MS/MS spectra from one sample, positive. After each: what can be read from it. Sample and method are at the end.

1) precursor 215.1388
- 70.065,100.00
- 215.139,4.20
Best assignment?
[M+H]+ of C10H18N2O3; probably H-Pro-Val-OH, CC(C)C(NC(=O)C1CCCN1)C(=O)O or a near isomer. Class: Carboxylic acids and derivatives. (p = 0.78). Eluted at 13.0 min. CE 50.
Candidates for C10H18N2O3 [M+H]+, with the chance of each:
- H-Pro-Val-OH, CC(C)C(NC(=O)C1CCCN1)C(=O)O (0.78)
- not listed (0.22)

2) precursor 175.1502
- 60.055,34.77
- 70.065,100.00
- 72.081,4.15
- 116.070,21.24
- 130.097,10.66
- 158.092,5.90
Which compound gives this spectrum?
No confident formula. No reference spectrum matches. The spectrum may be mixed. Eluted at 13.0 min. CE 50.

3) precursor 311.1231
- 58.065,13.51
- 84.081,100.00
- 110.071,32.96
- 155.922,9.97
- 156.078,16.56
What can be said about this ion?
Low-mass fragments fit 110.071 C5H8N3+, 84.081 C5H10N+, 58.065 C3H8N+. No confident formula. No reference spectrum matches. Eluted at 13.0 min. CE 50.

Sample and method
Mass spectrometer: Thermo Orbitrap Exploris 240
Sample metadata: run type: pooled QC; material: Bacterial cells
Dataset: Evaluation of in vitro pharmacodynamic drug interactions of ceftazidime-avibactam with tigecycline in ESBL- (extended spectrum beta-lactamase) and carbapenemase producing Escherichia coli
